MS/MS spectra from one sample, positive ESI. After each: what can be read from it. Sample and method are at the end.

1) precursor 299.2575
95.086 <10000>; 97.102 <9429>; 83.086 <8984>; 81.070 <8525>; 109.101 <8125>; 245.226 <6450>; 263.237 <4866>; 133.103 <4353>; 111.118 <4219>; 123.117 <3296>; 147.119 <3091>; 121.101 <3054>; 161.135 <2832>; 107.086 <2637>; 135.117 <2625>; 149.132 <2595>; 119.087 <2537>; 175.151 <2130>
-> Ion C18H35O3+, likely [M+H]+ of C18H34O3; structure open. Estimated probability 0.81. Retention time: 7.3 min.
Peaks:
- m/z 81.070 C6H9+
- m/z 83.086 C6H11+
- m/z 95.086 C7H11+
- m/z 97.102 C7H13+
- m/z 107.086 C8H11+ (loss of C10H24O3)
- m/z 109.101 C8H13+ (loss of C10H22O3)
- m/z 121.101 C9H13+ (loss of C9H22O3)
- m/z 123.117 C9H15+ (loss of C9H20O3)
- m/z 135.117 C10H15+ (loss of C8H20O3)
- m/z 149.132 C11H17+ (loss of C7H18O3)
- m/z 245.226 C18H29+ (loss of 3 H2O)
Chance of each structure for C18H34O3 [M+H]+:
- FA 18:1+1O, CCCCCCCCC1OC1CCCCCCCC(=O)O 0.31
- 10-Oxooctadecanoic acid, CCCCCCCCC(=O)CCCCCCCCC(=O)O 0.05
- 12-Oxooctadecanoic acid, CCCCCCC(=O)CCCCCCCCCCC(=O)O 0.04
- none of these 0.60

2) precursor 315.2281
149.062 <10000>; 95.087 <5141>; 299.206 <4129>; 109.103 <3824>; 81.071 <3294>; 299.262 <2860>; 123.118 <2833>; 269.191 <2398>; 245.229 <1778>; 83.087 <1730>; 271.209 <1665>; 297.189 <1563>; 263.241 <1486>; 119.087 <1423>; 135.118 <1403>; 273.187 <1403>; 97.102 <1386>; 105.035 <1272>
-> Fragments with one fitting formula: 135.118 C10H15+, 123.118 C9H15+, 97.102 C7H13+, 95.087 C7H11+, 83.087 C6H11+. Retention time: 7.5 min.

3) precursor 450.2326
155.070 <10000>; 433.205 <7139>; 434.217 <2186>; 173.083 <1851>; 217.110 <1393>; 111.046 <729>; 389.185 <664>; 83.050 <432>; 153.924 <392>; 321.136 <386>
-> [M+NH4]+ of C20H32O10, probably 1,4,7,14,17,20-hexaoxacyclohexacosane-8,13,21,26-tetrone, O=C1CCCCC(=O)OCCOCCOC(=O)CCCCC(=O)OCCOCCO1. Likely class: Carboxylic acids and derivatives. Estimated probability 0.73. Retention time: 7.3 min.
Peaks:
- m/z 83.050 C5H7O+
- m/z 155.070 C8H11O3+
- m/z 217.110 C13H15NO2+•
- m/z 434.217 C20H34O10+•
Chance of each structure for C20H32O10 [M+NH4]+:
- 1,4,7,14,17,20-hexaoxacyclohexacosane-8,13,21,26-tetrone, O=C1CCCCC(=O)OCCOCCOC(=O)CCCCC(=O)OCCOCCO1 0.73
- none of these 0.27

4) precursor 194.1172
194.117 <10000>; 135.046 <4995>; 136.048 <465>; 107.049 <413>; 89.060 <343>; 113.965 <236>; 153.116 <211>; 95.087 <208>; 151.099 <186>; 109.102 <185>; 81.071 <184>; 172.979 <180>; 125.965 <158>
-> Composition C11H16NO2+; not identified further. Retention time: 7.3 min.

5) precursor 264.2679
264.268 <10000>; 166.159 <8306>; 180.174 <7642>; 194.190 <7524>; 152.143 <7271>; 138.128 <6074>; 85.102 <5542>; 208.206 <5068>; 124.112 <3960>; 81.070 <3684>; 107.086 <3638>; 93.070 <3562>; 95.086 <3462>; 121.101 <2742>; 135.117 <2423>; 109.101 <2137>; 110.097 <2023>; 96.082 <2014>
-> Mass differences fit C4H8 to 208.206. Fragments with one fitting formula: 166.159 C11H20N+, 152.143 C10H18N+, 138.128 C9H16N+, 135.117 C10H15+, 124.112 C8H14N+, 121.101 C9H13+, 110.097 C7H12N+, 109.101 C8H13+, 107.086 C8H11+, 95.086 C7H11+, 93.070 C7H9+, 85.102 C6H13+, 81.070 C6H9+. Retention time: 7.5 min.

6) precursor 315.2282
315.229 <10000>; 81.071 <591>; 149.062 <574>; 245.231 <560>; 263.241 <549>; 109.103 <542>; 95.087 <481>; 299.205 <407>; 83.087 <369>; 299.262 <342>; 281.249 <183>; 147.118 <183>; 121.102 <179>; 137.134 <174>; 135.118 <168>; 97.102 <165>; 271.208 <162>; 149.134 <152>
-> Composition C19H32NaO2+; not identified further. This ion alone may not settle the call. Retention time: 7.4 min.

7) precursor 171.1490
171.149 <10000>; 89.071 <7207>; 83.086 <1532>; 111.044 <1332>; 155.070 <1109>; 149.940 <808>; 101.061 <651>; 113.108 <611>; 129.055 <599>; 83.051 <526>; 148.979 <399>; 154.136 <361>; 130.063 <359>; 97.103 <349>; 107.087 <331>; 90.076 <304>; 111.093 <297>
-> Ion C9H19N2O+, likely [M+H]+ of C9H18N2O; structure open. Estimated probability 0.74. Retention time: 7.3 min.
Peaks:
- m/z 83.086 C6H11+ (loss of C3H8N2O)
- m/z 89.071 C3H9N2O+ (loss of C6H10)
- m/z 97.103 C7H13+ (loss of C2H6N2O)
- m/z 113.108 C6H13N2+ (loss of C3H6O)
- m/z 171.149 precursor

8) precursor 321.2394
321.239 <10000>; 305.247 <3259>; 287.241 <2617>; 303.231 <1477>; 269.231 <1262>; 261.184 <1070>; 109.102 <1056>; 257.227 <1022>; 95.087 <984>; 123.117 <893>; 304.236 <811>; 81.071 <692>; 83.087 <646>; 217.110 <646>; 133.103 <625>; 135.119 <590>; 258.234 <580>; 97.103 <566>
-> Tentative composition C18H34NaO3+. This scan alone may not settle the call. Retention time: 7.3 min.

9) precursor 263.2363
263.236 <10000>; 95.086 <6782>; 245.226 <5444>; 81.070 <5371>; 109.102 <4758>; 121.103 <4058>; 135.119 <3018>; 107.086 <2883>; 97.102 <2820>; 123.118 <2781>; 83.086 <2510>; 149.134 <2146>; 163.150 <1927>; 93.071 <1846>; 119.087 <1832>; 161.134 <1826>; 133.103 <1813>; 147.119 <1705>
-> Composition C18H31O+; not identified further. Estimated probability 1.00. Retention time: 7.3 min.
Peaks:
- m/z 81.070 C6H9+ (loss of C12H22O)
- m/z 83.086 C6H11+ (loss of C12H20O)
- m/z 93.071 C7H9+ (loss of C11H22O)
- m/z 95.086 C7H11+ (loss of C11H20O)
- m/z 97.102 C7H13+ (loss of C11H18O)
- m/z 107.086 C8H11+ (loss of C10H20O)
- m/z 109.102 C8H13+ (loss of C10H18O)
- m/z 119.087 C9H11+ (loss of C9H20O)
- m/z 121.103 C9H13+ (loss of C9H18O)
- m/z 245.226 C18H29+ (loss of H2O)
- m/z 263.236 precursor

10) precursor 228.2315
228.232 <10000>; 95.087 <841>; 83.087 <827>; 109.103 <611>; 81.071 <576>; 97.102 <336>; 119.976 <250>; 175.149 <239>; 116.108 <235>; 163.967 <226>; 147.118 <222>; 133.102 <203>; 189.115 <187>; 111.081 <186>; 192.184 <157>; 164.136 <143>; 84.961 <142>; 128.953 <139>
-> Tentative composition C14H30NO+. This scan alone may not settle the call. Retention time: 7.3 min.

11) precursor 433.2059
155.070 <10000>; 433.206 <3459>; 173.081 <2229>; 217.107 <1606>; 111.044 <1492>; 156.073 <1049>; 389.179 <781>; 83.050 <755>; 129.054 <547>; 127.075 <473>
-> Tentatively Lactone G (AA-DEG), O=C1CCCCC(=O)OCCOCCO1 (C10H16O5, [2M+H]+). This ion alone may not settle the call. Estimated probability 0.58. Retention time: 7.4 min.
Peaks:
- m/z 83.050 C5H7O+
- m/z 111.044 C6H7O2+
- m/z 127.075 C7H11O2+
- m/z 129.054 C6H9O3+
- m/z 155.070 C8H11O3+
- m/z 173.081 C8H13O4+
- m/z 217.107 C10H17O5+
- m/z 433.206 precursor

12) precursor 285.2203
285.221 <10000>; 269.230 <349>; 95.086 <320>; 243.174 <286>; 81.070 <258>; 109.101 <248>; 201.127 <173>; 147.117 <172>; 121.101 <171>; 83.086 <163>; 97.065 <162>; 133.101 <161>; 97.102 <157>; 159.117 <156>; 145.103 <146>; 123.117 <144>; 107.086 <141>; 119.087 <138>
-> Fragments with one fitting formula: 159.117 C12H15+, 147.117 C11H15+, 133.101 C10H13+, 123.117 C9H15+, 121.101 C9H13+, 109.101 C8H13+, 107.086 C8H11+, 97.102 C7H13+, 95.086 C7H11+, 83.086 C6H11+, 81.070 C6H9+. Retention time: 7.5 min.

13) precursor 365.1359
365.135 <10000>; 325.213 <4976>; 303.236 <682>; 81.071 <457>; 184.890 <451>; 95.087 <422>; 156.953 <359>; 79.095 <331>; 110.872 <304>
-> Fragments with one fitting formula: 95.087 C7H11+, 81.071 C6H9+. Retention time: 7.4 min.

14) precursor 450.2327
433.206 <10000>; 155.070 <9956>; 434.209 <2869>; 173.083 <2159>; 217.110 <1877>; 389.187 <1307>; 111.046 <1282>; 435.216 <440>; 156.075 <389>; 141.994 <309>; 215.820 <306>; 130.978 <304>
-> Composition C20H36NO10+; not identified further. This ion alone may not settle the call. Retention time: 7.4 min.

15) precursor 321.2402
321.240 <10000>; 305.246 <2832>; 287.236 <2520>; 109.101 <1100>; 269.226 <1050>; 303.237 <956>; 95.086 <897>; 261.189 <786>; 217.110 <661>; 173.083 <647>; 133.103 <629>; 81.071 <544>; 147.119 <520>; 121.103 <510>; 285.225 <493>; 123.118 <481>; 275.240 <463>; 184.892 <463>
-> Fragments with one fitting formula: 109.101 C8H13+, 95.086 C7H11+. Retention time: 7.5 min.

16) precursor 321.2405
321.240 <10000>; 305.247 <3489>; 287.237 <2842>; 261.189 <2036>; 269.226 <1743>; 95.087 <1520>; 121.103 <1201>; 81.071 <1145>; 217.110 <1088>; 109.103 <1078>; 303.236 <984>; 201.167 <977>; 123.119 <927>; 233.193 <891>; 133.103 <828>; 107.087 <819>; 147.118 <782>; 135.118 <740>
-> Fragments with one fitting formula: 109.103 C8H13+. Retention time: 7.4 min.

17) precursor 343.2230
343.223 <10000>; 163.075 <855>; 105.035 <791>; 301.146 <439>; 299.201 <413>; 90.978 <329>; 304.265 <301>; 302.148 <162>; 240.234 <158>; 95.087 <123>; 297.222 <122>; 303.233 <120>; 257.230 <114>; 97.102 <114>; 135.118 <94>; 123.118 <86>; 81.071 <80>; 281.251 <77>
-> Fragments with one fitting formula: 135.118 C10H15+, 123.118 C9H15+, 97.102 C7H13+, 95.087 C7H11+, 81.071 C6H9+. Retention time: 7.5 min.

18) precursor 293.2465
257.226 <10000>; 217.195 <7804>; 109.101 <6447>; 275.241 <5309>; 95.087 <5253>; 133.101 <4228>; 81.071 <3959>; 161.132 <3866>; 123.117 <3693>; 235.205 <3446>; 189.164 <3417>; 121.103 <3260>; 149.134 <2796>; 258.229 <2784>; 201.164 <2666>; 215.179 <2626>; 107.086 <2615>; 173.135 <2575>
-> Mass differences fit 2 H2O to 257.226. Fragments with one fitting formula: 133.101 C10H13+, 123.117 C9H15+, 109.101 C8H13+, 107.086 C8H11+. Retention time: 7.3 min.

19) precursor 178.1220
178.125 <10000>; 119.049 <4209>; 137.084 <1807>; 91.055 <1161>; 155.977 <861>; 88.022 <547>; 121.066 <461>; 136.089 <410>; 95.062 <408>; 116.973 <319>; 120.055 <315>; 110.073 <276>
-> Mass differences fit C3H9N to 119.049. Ranked ion formulas (unconfirmed): C11H16NO+, score 0.63. The first would be C11H15NO as [M+H]+. Under C11H16NO+: assigned ions: 119.049 C8H7O+, 91.055 C7H7+. Retention time: 7.5 min.

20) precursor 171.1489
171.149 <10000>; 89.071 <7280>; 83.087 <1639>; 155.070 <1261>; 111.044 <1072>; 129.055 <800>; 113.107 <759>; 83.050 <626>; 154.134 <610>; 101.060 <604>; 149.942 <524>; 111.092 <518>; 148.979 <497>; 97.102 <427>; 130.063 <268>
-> Ion C9H19N2O+, likely [M+H]+ of C9H18N2O; structure open. Estimated probability 0.73. Retention time: 7.4 min.
Peaks:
- m/z 83.050 C5H7O+ (loss of C4H12N2)
- m/z 83.087 C6H11+ (loss of C3H8N2O)
- m/z 89.071 C3H9N2O+ (loss of C6H10)
- m/z 97.102 C7H13+ (loss of C2H6N2O)
- m/z 111.092 C6H11N2+ (loss of C3H8O)
- m/z 113.107 C6H13N2+ (loss of C3H6O)
- m/z 171.149 precursor

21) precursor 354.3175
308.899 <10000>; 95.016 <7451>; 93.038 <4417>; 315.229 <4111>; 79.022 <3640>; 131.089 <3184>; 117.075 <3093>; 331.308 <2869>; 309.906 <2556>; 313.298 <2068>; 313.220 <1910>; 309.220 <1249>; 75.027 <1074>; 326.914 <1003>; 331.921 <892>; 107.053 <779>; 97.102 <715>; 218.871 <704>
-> Fragments with one fitting formula: 97.102 C7H13+. Retention time: 7.4 min.

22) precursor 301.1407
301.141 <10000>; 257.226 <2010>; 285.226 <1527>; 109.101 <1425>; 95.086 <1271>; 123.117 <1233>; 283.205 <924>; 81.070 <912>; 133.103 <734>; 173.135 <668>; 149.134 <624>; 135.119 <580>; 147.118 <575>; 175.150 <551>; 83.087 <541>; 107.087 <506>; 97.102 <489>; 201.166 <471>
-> Composition C16H22NaO4+; not identified further. This ion alone may not settle the call. Retention time: 7.4 min.

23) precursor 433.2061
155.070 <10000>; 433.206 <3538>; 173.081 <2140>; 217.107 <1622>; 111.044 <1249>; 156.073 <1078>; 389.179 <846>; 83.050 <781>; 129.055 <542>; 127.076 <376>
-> Tentatively 1,4,7,14,17,20-hexaoxacyclohexacosane-8,13,21,26-tetrone, O=C1CCCCC(=O)OCCOCCOC(=O)CCCCC(=O)OCCOCCO1 (C20H32O10, [M+H]+). Estimated probability 0.67. Retention time: 7.3 min.
Peaks:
- m/z 83.050 C5H7O+
- m/z 111.044 C6H7O2+
- m/z 129.055 C6H9O3+
- m/z 155.070 C8H11O3+
- m/z 173.081 C8H13O4+
- m/z 433.206 precursor
Chance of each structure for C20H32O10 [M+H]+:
- 1,4,7,14,17,20-hexaoxacyclohexacosane-8,13,21,26-tetrone, O=C1CCCCC(=O)OCCOCCOC(=O)CCCCC(=O)OCCOCCO1 0.67
- none of these 0.33

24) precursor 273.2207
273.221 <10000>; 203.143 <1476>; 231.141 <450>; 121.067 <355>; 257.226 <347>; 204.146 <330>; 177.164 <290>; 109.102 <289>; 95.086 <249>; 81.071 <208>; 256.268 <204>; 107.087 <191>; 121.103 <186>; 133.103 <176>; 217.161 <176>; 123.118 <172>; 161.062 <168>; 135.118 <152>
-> Fragments with one fitting formula: 123.118 C9H15+, 121.103 C9H13+, 109.102 C8H13+, 95.086 C7H11+, 81.071 C6H9+. Retention time: 7.4 min.

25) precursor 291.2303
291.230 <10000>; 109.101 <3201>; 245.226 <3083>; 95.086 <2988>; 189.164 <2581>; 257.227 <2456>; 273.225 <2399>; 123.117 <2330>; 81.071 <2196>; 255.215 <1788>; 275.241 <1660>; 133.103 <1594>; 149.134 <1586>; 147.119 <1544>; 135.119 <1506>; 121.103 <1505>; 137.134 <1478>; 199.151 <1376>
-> Mass differences fit CH2O2 to 245.226. Fragments with one fitting formula: 137.134 C10H17+, 123.117 C9H15+, 109.101 C8H13+, 95.086 C7H11+. Retention time: 7.5 min.

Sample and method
Source: Homo sapiens
Acquired on: Q Exactive
Study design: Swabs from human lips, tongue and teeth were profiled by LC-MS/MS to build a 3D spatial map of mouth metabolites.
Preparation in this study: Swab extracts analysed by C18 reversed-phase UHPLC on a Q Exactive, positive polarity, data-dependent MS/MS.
Method: C18 RP-UHPLC, Q Exactive, positive mode
Material: mouth swab
Title: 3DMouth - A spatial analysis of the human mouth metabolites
